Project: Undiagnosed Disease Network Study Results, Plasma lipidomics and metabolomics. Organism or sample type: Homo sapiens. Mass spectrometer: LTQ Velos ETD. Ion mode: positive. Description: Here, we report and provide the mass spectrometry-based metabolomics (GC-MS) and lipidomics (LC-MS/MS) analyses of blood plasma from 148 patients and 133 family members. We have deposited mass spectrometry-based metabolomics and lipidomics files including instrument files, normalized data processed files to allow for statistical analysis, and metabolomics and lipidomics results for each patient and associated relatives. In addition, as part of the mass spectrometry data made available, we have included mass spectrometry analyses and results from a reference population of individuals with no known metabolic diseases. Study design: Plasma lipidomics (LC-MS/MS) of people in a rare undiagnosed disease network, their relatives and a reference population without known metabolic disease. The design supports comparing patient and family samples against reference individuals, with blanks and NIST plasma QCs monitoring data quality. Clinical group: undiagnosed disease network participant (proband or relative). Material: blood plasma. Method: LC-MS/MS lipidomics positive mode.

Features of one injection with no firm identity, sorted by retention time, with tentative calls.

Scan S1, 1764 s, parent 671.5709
303.2288 100 C18H32NaO2+
671.5710 85 C45H76NaO2+ (precursor)
369.3503 17
147.1165 7 C11H15+
161.1322 6 C12H17+
95.0851 5 C7H11+
149.1320 4 C11H17+
109.1007 4
135.1167 4
What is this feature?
A weak lead: CE 18:2, C45H76O2, [M+Na]+.

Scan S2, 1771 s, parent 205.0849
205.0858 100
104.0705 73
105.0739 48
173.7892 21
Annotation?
Best ion formula, uncertain: C12H13O3+. This scan alone may not settle the call.

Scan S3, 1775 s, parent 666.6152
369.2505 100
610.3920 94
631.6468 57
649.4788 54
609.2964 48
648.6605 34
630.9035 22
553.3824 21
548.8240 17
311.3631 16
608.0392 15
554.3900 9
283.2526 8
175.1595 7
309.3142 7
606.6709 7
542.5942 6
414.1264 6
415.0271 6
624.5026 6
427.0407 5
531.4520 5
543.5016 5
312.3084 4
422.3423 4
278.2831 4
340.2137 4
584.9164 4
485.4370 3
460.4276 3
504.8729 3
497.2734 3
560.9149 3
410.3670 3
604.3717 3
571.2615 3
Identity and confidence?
Best ion formula, uncertain: C45H80NO2+. This scan alone may not settle the call. Some main peaks are unassigned, so the spectrum may be mixed.

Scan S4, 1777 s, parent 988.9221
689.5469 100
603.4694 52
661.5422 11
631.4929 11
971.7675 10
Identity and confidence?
Best ion formula, uncertain: C63H122NO6+. Some main peaks are unassigned, so the spectrum may be mixed.

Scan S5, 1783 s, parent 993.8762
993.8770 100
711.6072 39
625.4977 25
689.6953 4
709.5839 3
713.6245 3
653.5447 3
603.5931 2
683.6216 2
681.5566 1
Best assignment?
Composition C63H118NaO6+; not identified further. This scan alone may not settle the call.

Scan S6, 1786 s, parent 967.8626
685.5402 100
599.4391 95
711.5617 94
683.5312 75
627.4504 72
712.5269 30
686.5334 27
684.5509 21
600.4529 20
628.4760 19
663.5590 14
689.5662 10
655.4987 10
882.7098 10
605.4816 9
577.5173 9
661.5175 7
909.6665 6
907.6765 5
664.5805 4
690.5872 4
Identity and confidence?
Composition C61H116NaO6+; not identified further. This ion alone may not settle the call.

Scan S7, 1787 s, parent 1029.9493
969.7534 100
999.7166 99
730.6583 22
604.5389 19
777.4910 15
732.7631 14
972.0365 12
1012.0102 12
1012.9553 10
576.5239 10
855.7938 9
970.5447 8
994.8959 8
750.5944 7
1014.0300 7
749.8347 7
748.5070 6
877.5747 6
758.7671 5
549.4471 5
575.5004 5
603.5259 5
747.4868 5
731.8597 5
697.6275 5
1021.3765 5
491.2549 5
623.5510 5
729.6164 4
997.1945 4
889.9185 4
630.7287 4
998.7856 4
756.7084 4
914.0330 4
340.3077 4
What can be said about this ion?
Best ion formula, uncertain: C65H125N2O6+. This ion alone may not settle the call. Some main peaks are unassigned, so the spectrum may be mixed.

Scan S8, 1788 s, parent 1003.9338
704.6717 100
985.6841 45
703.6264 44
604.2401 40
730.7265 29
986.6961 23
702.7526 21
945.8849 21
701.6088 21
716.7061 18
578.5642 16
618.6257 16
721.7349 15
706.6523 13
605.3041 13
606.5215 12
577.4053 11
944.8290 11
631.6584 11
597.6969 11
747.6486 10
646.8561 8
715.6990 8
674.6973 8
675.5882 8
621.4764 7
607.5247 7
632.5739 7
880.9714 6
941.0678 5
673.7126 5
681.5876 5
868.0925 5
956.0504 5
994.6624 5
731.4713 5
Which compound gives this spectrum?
Composition C63H123N2O6+; not identified further. This ion alone may not settle the call.

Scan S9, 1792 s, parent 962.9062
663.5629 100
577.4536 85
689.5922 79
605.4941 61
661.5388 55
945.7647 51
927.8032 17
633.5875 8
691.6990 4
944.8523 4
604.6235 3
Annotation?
Best ion formula, uncertain: C61H120NO6+. Some main peaks are unassigned, so the spectrum may be mixed.

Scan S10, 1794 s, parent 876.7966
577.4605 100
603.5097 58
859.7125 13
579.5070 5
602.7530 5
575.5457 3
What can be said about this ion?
Best ion formula, uncertain: C55H106NO6+. This scan alone may not settle the call. Some main peaks are unassigned, so the spectrum may be mixed.

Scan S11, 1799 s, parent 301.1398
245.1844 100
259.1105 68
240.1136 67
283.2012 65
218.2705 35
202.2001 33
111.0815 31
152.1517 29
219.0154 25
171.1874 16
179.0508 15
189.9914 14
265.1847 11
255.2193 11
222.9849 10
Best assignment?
Best ion formula, uncertain: C16H22NaO4+. This scan alone may not settle the call.

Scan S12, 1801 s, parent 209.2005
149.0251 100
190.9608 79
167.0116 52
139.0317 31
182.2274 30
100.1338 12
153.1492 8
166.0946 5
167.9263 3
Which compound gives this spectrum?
Best ion formula, uncertain: C13H25N2+. This scan alone may not settle the call. Some main peaks are unassigned, so the spectrum may be mixed.

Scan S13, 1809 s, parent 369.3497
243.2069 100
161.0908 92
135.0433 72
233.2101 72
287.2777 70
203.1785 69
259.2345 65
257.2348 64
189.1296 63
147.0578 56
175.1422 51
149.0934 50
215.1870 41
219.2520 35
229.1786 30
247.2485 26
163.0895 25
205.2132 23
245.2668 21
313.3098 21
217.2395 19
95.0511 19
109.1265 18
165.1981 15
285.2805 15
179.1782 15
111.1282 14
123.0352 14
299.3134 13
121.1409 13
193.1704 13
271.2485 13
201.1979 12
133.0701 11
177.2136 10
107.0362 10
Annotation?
Composition C27H45+; not identified further. This scan alone may not settle the call. Some main peaks are unassigned, so the spectrum may be mixed.

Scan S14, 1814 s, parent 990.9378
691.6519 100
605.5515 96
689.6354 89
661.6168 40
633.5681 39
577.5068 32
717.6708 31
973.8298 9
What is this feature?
Composition C63H124NO6+; not identified further.

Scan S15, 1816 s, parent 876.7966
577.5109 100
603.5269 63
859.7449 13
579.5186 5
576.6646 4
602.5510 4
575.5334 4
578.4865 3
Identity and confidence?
Composition C55H106NO6+; not identified further.

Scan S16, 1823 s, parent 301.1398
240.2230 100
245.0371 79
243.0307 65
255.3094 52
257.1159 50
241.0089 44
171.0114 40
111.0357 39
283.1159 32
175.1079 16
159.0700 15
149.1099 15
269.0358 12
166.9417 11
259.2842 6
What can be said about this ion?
Best ion formula, uncertain: C16H22NaO4+. This scan alone may not settle the call.
